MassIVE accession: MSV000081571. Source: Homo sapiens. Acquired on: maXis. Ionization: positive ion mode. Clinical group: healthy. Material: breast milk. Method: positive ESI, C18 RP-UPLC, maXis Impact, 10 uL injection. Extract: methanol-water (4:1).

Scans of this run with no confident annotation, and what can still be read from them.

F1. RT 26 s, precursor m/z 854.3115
mz:138.055 int:18.6 <C7H8NO2+>
mz:168.065 int:19.9 <C8H10NO3+>
mz:186.077 int:22.1 <C8H12NO4+>
mz:204.087 int:100.0 <C8H14NO5+>
mz:205.088 int:7.3
mz:365.106 int:19.2 <C24H15NO3+•>
mz:366.141 int:37.3
mz:367.140 int:7.3 <C18H23O8+>
mz:511.163 int:99.7
mz:512.169 int:19.8
Identity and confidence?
[M+H]+ of C32H55NO25; a weak lead is Glycan LNFP I, CC(=O)NC1C(OC2C(O)C(CO)OC(OC3C(CO)OC(O)C(O)C3O)C2O)OC(CO)C(O)C1OC1OC(CO)C(O)C(O)C1OC1OC(C)C(O)C(O)C1O or something close to it. A better scan would help confirm this.
Possible structures for C32H55NO25 [M+H]+ (probability): CC(=O)NC1C(OC2C(CO)OC(OC3C(CO)OC(O)C(O)C3O)C(O)C2O)OC(CO)C(OC2OC(CO)C(O)C(O)C2O)C1OC1OC(C)C(O)C(O)C1O, p=3%; Glycan LNFP III, CC(=O)NC1C(OC2C(O)C(CO)OC(OC3C(CO)OC(O)C(O)C3O)C2O)OC(CO)C(OC2OC(CO)C(O)C(O)C2O)C1OC1OC(C)C(O)C(O)C1O, p=3%; Glycan LNFP I, CC(=O)NC1C(OC2C(O)C(CO)OC(OC3C(CO)OC(O)C(O)C3O)C2O)OC(CO)C(O)C1OC1OC(CO)C(O)C(O)C1OC1OC(C)C(O)C(O)C1O, p=3%; Lacto-N-fucopentaose-2, CC(=O)NC1C(OC2C(O)C(CO)OC(OC(C(O)CO)C(O)C(O)C=O)C2O)OC(CO)C(OC2OC(C)C(O)C(O)C2O)C1OC1OC(CO)C(O)C(O)C1O, p=3%; something else, p=88%

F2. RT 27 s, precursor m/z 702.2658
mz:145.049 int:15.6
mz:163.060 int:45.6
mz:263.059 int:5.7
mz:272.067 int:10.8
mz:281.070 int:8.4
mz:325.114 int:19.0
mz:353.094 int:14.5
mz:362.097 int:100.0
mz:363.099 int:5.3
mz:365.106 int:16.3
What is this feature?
By mass alone: 163.060 C6H11O5+, 145.049 C6H9O4+. Tentative formulas, best first: C37H40N3O11+, score 0.18.

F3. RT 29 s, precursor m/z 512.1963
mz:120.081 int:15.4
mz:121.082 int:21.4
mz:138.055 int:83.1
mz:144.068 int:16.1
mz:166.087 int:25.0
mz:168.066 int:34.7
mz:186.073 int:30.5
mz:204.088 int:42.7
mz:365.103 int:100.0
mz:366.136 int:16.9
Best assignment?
Tentative composition C20H34NO14+.

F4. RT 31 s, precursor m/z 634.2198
mz:167.035 int:28.1 <C8H7O4+>
mz:172.061 int:7.9 <C7H10NO4+>
mz:197.046 int:21.8 <C12H7NO2+•>
mz:214.069 int:11.4
mz:215.056 int:10.5 <C9H11O6+>
mz:232.084 int:7.7
mz:256.084 int:10.0
mz:274.092 int:100.0 <C11H16NO7+>
mz:275.094 int:15.2
mz:292.100 int:17.4
Which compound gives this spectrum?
[M+H]+ of C23H39NO19; a weak lead is Glycan 3'-Sialyllactose, CC(=O)NC1C(O)CC(OC2C(O)C(CO)OC(OC3C(CO)OC(O)C(O)C3O)C2O)(C(=O)O)OC1C(O)C(O)CO or something close to it.
Possible structures for C23H39NO19 [M+H]+ (probability): Glycan 3'-Sialyllactose, CC(=O)NC1C(O)CC(OC2C(O)C(CO)OC(OC3C(CO)OC(O)C(O)C3O)C2O)(C(=O)O)OC1C(O)C(O)CO, p=51%; Glycan 6'-Sialyllactose, CC(=O)NC1C(O)CC(OCC2OC(OC3C(CO)OC(O)C(O)C3O)C(O)C(O)C2O)(C(=O)O)OC1C(O)C(O)CO, p=13%; 3'-Sialyllactose, CC(=O)NC1C(O)CC(OC2C(O)C(CO)OC(OC(C(O)CO)C(O)C(O)C=O)C2O)(C(=O)O)OC1C(O)C(O)CO, p=12%; CC(=O)NC1C(O)CC(OCC2OC(OC(C(O)CO)C(O)C(O)C=O)C(O)C(O)C2O)(C(=O)O)OC1C(O)C(O)CO, p=6%; CC(=O)NC1C(O)CC(OCC2OC(O)C(O)C(O)C2OC2OC(CO)C(O)C(O)C2O)(C(=O)O)OC1C(O)C(O)CO, p=3%; something else, p=15%

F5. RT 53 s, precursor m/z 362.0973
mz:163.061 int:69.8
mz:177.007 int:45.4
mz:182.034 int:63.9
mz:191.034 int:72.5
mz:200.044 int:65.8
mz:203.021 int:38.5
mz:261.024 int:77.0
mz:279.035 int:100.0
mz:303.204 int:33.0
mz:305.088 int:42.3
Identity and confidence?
Mass differences fit C6H10O5 to 200.044, C6H12O6 to 182.034.

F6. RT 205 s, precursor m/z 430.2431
mz:115.039 int:13.4 <C5H7O3+>
mz:123.114 int:7.0
mz:149.013 int:5.6
mz:159.063 int:39.0
mz:160.077 int:8.2 <C10H10NO+>
mz:216.124 int:100.0 <C10H18NO4+>
mz:217.131 int:8.6
mz:242.136 int:12.7
mz:279.000 int:5.6
mz:430.244 int:10.4 <precursor>
Identity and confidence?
Tentative composition C21H36NO8+.

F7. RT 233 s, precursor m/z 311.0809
mz:92.050 int:10.9 <C6H6N+>
mz:108.045 int:42.4 <C6H6NO+>
mz:154.061 int:15.0 <C6H8N3O2+>
mz:156.011 int:22.3 <C6H6NO2S+>
mz:156.077 int:100.0 <C6H10N3O2+>
mz:173.058 int:13.8 <C9H7N3O+•>
mz:218.023 int:9.4 <C6H8N3O4S+ (loss of C6H7N)>
mz:230.081 int:8.7
mz:245.103 int:12.9 <C12H13N4O2+ (loss of H2O2S)>
mz:311.082 int:13.0 <precursor>
What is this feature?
Likely Sulfadimethoxine, COc1cc(NS(=O)(=O)c2ccc(N)cc2)nc(OC)n1 (C12H14N4O4S, [M+H]+). Likely class: Benzene and substituted derivatives.
Possible structures for C12H14N4O4S [M+H]+ (probability): Sulfadimethoxine, COc1cc(NS(=O)(=O)c2ccc(N)cc2)nc(OC)n1, p=79%; sulphamoprine, COc1cc(OC)nc(NS(=O)(=O)c2ccc(N)cc2)n1, p=9%; Sulfadoxine, COc1ncnc(NS(=O)(=O)c2ccc(N)cc2)c1OC, p=5%; something else, p=7%

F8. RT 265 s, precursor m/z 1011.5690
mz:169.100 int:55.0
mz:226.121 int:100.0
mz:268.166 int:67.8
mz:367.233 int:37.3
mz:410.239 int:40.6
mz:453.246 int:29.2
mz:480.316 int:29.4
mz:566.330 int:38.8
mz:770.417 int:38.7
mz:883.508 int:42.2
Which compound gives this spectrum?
Not annotated.

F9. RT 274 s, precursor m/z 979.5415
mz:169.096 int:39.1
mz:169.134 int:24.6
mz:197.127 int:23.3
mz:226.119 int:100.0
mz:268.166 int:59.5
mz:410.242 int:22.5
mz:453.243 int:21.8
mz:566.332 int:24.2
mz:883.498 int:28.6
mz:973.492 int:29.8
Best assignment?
By mass alone: 169.134 C9H17N2O+.

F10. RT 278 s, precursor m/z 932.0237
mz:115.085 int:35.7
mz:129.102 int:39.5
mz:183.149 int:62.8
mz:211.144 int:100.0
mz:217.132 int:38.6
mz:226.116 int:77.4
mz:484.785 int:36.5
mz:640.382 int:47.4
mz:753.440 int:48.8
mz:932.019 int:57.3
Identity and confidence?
By mass alone: 129.102 C6H13N2O+.

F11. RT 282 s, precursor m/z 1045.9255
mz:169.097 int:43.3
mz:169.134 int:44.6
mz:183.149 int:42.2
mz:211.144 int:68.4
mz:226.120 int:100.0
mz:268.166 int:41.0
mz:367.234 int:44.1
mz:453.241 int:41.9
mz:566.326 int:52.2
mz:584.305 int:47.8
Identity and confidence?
By mass alone: 169.097 C8H13N2O2+.

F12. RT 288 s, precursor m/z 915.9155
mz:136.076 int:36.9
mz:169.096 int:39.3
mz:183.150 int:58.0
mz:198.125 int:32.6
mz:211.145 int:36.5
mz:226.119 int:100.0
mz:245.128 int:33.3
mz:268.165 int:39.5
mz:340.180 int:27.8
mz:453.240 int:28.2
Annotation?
By mass alone: 136.076 C8H10NO+.

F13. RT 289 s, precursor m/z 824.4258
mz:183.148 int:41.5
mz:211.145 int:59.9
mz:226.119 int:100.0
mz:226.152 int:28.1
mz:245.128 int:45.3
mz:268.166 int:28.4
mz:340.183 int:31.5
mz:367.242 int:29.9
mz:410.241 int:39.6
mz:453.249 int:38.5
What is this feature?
Unassigned.

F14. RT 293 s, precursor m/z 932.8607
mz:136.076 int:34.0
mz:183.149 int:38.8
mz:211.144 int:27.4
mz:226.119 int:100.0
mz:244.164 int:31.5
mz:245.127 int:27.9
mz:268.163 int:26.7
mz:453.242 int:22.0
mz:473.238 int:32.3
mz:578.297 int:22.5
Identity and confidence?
Tentative composition C59H114NO6+. A better scan would help confirm this.

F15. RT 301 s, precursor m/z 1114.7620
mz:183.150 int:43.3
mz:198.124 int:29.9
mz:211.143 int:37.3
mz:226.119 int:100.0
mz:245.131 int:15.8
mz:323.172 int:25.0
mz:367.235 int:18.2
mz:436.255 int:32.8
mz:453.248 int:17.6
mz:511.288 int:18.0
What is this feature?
Unknown.

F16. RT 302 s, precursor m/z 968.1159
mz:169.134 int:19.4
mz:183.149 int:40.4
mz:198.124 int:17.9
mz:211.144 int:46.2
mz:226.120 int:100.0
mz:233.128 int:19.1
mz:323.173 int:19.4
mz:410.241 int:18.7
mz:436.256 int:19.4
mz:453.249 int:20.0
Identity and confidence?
By mass alone: 169.134 C9H17N2O+.

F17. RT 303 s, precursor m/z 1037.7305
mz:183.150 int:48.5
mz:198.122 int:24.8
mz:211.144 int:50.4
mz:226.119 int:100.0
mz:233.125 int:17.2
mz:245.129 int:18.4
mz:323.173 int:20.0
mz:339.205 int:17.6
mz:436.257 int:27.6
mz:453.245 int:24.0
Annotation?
No annotation.

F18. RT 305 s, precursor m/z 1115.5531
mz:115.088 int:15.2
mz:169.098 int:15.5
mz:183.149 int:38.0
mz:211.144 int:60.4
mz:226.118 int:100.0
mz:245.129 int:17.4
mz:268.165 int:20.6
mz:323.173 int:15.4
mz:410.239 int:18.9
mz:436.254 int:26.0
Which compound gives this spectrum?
By mass alone: 169.098 C8H13N2O2+.

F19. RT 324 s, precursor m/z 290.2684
mz:119.958 int:6.1
mz:121.098 int:7.8
mz:135.033 int:6.3
mz:207.955 int:6.8
mz:242.247 int:100.0 <C15H32NO+ (loss of CH4O2)>
mz:243.254 int:24.5
mz:265.139 int:6.8
mz:272.256 int:9.8
mz:273.111 int:6.4
mz:290.268 int:43.7 <precursor>
Annotation?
The ion is C16H36NO3+. A better scan would help confirm this.

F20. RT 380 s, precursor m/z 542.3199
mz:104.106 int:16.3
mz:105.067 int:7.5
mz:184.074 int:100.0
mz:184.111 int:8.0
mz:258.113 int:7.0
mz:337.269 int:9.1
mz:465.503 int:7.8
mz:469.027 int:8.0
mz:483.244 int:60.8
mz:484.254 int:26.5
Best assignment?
The ion is C26H50NNaO7P+. A better scan would help confirm this.

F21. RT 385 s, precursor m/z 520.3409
mz:104.107 int:17.7 <C5H14NO+>
mz:125.001 int:5.1
mz:184.074 int:100.0 <C5H15NO4P+>
mz:313.279 int:9.6
mz:313.366 int:5.0
mz:337.273 int:18.3 <C21H37O3+>
mz:459.244 int:5.1
mz:502.330 int:6.3 <C26H49NO6P+ (loss of H2O)>
mz:503.340 int:5.4
mz:520.343 int:14.0 <precursor>
Best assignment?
A weak lead: LPC 18:2, C26H50NO7P, [M+H]+.

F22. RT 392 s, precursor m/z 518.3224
mz:98.953 int:7.1
mz:104.108 int:9.9
mz:146.981 int:7.5 <C2H5NaO4P+>
mz:161.007 int:7.7
mz:176.985 int:6.5
mz:232.960 int:6.3
mz:313.276 int:21.2 <C22H35N+•>
mz:459.248 int:100.0 <C21H41NaO7P+ (loss of C3H9N)>
mz:460.250 int:39.4
mz:518.320 int:11.1 <precursor>
Best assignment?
A weak lead: LPC 16:0, C24H50NO7P, [M+Na]+. A better scan would help confirm this.

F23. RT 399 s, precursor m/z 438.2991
mz:155.006 int:5.7
mz:266.284 int:100.0 <C18H36N+>
mz:267.290 int:14.2
mz:284.293 int:27.2
mz:285.298 int:6.2
mz:364.260 int:6.5 <C18H39NO4P+ (loss of C3H6O2)>
mz:420.289 int:4.3 <C21H43NO5P+ (loss of H2O)>
mz:438.300 int:7.3 <precursor>
What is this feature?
A weak lead: LPE O-16:1, C21H44NO6P, [M+H]+. A better scan would help confirm this.

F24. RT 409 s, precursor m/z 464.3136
mz:155.008 int:5.7
mz:292.299 int:100.0 <C20H38N+>
mz:293.304 int:23.9
mz:310.313 int:35.7
mz:311.316 int:14.2
mz:390.277 int:7.8 <C20H41NO4P+ (loss of C3H6O2)>
mz:446.311 int:8.1
mz:464.312 int:10.3 <precursor>
Annotation?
Ion C23H47NO6P+, likely [M+H]+ of C23H46NO6P; structure open. Likely class: Glycerophospholipids. A better scan would help confirm this.

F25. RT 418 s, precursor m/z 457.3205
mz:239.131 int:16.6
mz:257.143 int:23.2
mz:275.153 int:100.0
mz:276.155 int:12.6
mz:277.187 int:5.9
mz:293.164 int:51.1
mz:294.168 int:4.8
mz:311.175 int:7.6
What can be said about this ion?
Tentative formulas, best first: C23H45N4O3S+, score 0.50. If right, neutral C23H44N4O3S, [M+H]+. Assuming C23H45N4O3S+: main product ions: 293.164 C11H25N4O3S+, 275.153 C11H23N4O2S+, 257.143 C11H21N4OS+.

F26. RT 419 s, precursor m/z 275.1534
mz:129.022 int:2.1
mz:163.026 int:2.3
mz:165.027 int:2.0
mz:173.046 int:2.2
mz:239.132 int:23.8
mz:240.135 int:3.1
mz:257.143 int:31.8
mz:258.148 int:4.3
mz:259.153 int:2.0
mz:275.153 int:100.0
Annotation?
Mass differences fit H2O to 257.143, 2 H2O to 239.132.

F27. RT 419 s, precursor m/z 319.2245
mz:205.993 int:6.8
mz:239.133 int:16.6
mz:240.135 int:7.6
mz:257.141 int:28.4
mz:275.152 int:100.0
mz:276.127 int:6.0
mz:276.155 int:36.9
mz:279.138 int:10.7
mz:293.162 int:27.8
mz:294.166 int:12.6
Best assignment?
The ion is C18H32NaO3+. Another ion of the same compound would help confirm this. Much of the strong signal is not assigned to this ion.

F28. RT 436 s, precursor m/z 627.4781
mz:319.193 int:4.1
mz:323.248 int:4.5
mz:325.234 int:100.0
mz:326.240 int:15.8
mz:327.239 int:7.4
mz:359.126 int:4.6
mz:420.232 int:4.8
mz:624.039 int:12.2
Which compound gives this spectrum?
Tentative composition C34H68NaO8+. A better scan would help confirm this.

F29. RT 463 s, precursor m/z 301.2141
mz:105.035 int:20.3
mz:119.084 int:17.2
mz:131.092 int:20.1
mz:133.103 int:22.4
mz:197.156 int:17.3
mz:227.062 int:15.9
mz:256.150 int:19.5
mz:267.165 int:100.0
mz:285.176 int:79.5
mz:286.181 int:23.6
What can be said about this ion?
Tentative composition C18H30NaO2+. A better scan would help confirm this. Much of the strong signal is not assigned to this ion.

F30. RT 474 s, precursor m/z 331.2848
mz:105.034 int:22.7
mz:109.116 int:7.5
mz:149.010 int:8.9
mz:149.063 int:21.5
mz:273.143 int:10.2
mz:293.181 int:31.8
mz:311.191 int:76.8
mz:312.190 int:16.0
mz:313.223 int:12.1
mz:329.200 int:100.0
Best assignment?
The ion is C19H39O4+. A better scan would help confirm this. Much of the strong signal is not assigned to this ion.

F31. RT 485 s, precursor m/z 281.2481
mz:91.054 int:34.4 <C7H7+>
mz:93.070 int:60.0 <C7H9+>
mz:95.088 int:72.8
mz:105.071 int:37.5
mz:107.087 int:57.3
mz:109.101 int:51.0 <C8H13+>
mz:119.086 int:51.2 <C9H11+>
mz:133.101 int:100.0 <C10H13+>
mz:147.117 int:61.0 <C11H15+>
mz:161.132 int:48.4
What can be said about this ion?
The ion is C18H33O2+. A better scan would help confirm this.

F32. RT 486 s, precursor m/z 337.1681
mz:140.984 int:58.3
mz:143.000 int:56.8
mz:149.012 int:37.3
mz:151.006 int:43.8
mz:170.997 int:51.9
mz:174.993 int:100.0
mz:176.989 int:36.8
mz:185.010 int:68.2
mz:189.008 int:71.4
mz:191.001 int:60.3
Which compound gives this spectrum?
Likely metal adduct ion. A better scan would help confirm this.

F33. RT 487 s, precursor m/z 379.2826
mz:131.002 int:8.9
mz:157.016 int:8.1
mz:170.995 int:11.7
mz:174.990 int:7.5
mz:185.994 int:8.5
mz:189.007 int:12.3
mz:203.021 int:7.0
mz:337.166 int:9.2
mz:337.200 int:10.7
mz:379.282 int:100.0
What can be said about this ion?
The ion is C21H40NaO4+. Another ion of the same compound would help confirm this.

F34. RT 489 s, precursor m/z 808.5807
mz:146.983 int:16.5
mz:184.074 int:100.0
mz:207.995 int:7.0
mz:603.537 int:7.6
mz:625.511 int:15.3
mz:626.582 int:5.3
mz:749.508 int:11.1 <C41H75NaO8P+ (loss of C3H9N)>
mz:750.514 int:6.2
mz:750.573 int:8.2
mz:808.585 int:10.1 <precursor>
Which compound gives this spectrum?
Tentative composition C44H84NNaO8P+. Likely class: Glycerophospholipids. A better scan would help confirm this.
